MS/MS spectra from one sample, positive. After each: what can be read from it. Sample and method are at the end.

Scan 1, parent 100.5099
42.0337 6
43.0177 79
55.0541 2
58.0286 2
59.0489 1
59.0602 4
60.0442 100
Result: Unknown. tR 13.7 min. Collision energy 35.

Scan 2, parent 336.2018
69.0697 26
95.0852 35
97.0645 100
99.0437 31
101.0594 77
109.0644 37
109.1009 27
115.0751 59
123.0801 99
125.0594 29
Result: Likely formula C15H26O7 ([M+NH4]+, ion C15H30NO7+). tR 13.7 min. Collision energy 35.
Assigned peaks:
- m/z 69.0697 C5H9+
- m/z 95.0852 C7H11+
- m/z 97.0645 C6H9O+
- m/z 99.0437 C5H7O2+
- m/z 101.0594 C5H9O2+
- m/z 109.0644 C7H9O+
- m/z 109.1009 C8H13+
- m/z 115.0751 C6H11O2+
- m/z 123.0801 C8H11O+
- m/z 125.0594 C7H9O2+

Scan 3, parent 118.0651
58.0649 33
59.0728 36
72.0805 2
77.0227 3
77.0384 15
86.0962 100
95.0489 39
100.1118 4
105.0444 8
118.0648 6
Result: Ion formula C8H8N+; adduct and structure open. Some main peaks are unassigned, so the spectrum may be mixed. The spectrum may be mixed. tR 13.8 min. Collision energy 35.

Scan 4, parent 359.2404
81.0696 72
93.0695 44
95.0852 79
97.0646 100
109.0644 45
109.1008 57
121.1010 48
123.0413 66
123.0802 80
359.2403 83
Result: Likely formula C17H36O6 ([M+Na]+, ion C17H36NaO6+). This ion alone may not settle the call. tR 13.8 min. Collision energy 45.
Assigned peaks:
- m/z 81.0696 C6H9+
- m/z 93.0695 C7H9+
- m/z 95.0852 C7H11+
- m/z 97.0646 C6H9O+
- m/z 109.0644 C7H9O+
- m/z 109.1008 C8H13+
- m/z 121.1010 C9H13+
- m/z 123.0802 C8H11O+
- m/z 359.2403 precursor

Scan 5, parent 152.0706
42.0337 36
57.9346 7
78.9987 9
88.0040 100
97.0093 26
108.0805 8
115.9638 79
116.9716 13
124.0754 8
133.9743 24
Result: Ion formula probably C8H10NO2+. Some main peaks are unassigned, so the spectrum may be mixed. tR 13.8 min. Collision energy 45.

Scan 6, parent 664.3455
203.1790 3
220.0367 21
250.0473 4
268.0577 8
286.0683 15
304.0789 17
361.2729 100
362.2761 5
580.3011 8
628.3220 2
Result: Likely formula C31H54NO12P ([M+H]+, ion C31H55NO12P+). tR 13.9 min. Collision energy 20.
Candidates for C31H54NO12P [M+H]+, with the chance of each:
- CCCCCC=CCC=CCC=CCC=CCCCC(=O)OC(CO)COP(=O)(O)OCCNCC1(O)OCC(O)C(O)C1O (in silico), p=15%
- CCCCCC=CCC=CCC=CCC=CCCCC(=O)OCC(O)COP(=O)(O)OCCNCC1(O)OCC(O)C(O)C1O (in silico), p=6%
- something else, p=79%
Assigned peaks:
- m/z 220.0367 C7H11NO5P+
- m/z 268.0577 C8H15NO7P+
- m/z 286.0683 C8H17NO8P+
- m/z 304.0789 C8H19NO9P+
- m/z 361.2729 C23H37O3+
- m/z 580.3011 C30H47NO8P+

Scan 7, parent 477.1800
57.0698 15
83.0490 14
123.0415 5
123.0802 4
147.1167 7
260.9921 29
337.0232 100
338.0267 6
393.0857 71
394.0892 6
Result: Likely formula C21H34O8P2 ([M+H]+, ion C21H35O8P2+). tR 13.9 min. Collision energy 35.
Candidates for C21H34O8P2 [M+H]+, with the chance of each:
- CCOP1(=O)OCC2(CO1)COP(=O)(Oc1ccc(C(C)(C)C)cc1C(C)(C)C)OC2 (in silico), p=11%
- CCOP1(=O)OCC2(CO1)COP(=O)(Oc1c(C(C)(C)C)cccc1C(C)(C)C)OC2 (in silico), p=4%
- something else, p=85%
Assigned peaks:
- m/z 57.0698 C4H9+
- m/z 83.0490 C5H7O+
- m/z 123.0802 C8H11O+
- m/z 147.1167 C11H15+
- m/z 260.9921 C5H11O8P2+
- m/z 337.0232 C11H15O8P2+
- m/z 393.0857 C15H23O8P2+

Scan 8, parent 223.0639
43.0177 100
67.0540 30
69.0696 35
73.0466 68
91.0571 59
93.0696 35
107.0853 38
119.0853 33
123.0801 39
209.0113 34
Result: Low-mass fragments fit 119.0853 C9H11+, 107.0853 C8H11+, 93.0696 C7H9+, 69.0696 C5H9+, 67.0540 C5H7+, 43.0177 C2H3O+. tR 13.9 min. Collision energy 45.

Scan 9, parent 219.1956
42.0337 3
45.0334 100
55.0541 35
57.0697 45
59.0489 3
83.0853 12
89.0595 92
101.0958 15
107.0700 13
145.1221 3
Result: [M+H]+ of C12H26O3; best candidate, uncertain: 1-[2-(2-butoxyethoxy)ethoxy]butane, CCCCOCCOCCOCCCC. Likely class: Organooxygen compounds. tR 13.9 min. Collision energy 20.
Candidates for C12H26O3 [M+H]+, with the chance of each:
- 1-[2-(2-butoxyethoxy)ethoxy]butane, CCCCOCCOCCOCCCC, p=64%
- something else, p=36%
Assigned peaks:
- m/z 45.0334 C2H5O+
- m/z 55.0541 C4H7+
- m/z 57.0697 C4H9+
- m/z 83.0853 C6H11+
- m/z 101.0958 C6H13O+
- m/z 107.0700 C4H11O3+

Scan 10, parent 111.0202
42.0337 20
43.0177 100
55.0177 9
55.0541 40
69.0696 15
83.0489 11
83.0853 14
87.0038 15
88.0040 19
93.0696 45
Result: Low-mass fragments fit 55.0177 C3H3O+, 43.0177 C2H3O+. tR 13.9 min. Collision energy 20.

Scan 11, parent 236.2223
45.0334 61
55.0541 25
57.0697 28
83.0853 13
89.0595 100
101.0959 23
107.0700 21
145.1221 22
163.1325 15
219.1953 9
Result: [M+NH4]+ of C12H26O3, probably 1-[2-(2-butoxyethoxy)ethoxy]butane, CCCCOCCOCCOCCCC. tR 13.9 min. Collision energy 20.
Candidates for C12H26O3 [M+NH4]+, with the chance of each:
- 1-[2-(2-butoxyethoxy)ethoxy]butane, CCCCOCCOCCOCCCC, p=74%
- something else, p=26%
Assigned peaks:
- m/z 45.0334 C2H5O+
- m/z 55.0541 C4H7+
- m/z 57.0697 C4H9+
- m/z 83.0853 C6H11+
- m/z 101.0959 C6H13O+
- m/z 107.0700 C4H11O3+
- m/z 163.1325 C8H19O3+
- m/z 219.1953 C12H27O3+

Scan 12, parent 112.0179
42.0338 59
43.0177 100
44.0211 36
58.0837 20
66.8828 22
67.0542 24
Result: Not annotated. tR 14.0 min. Collision energy 35.

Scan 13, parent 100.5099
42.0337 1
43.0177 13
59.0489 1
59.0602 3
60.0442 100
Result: Unassigned. tR 14.0 min. Collision energy 20.

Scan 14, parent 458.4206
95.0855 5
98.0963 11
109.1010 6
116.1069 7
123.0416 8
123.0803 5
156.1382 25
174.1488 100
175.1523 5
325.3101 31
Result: Likely formula C27H55NO4 ([M+H]+, ion C27H56NO4+). tR 14.0 min. Collision energy 35.
Candidates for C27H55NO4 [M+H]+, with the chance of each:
- CCCCCCCCCCCCCCCCCC(=O)OC(C)CN(CC(C)O)CC(C)O (in silico), p=10%
- something else, p=90%
Assigned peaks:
- m/z 95.0855 C7H11+
- m/z 98.0963 C6H12N+
- m/z 109.1010 C8H13+
- m/z 116.1069 C6H14NO+
- m/z 123.0803 C8H11O+
- m/z 156.1382 C9H18NO+
- m/z 174.1488 C9H20NO2+
- m/z 325.3101 C21H41O2+

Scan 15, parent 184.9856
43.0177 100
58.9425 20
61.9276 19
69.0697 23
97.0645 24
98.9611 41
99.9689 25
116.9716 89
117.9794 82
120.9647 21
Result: Reads as inorganic or metal-containing ion. tR 14.0 min. Collision energy 35.

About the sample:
Sample origin: Homo sapiens
Mass spectrometer: Thermo Orbitrap Fusion Lumos Tribrid
Treatment: rapamycin (mTOR inhibitor)
Material: CAR-T cells
Method: reversed-phase positive mode
Health: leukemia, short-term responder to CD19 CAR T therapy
Sample: outcome: Short term responders
Study: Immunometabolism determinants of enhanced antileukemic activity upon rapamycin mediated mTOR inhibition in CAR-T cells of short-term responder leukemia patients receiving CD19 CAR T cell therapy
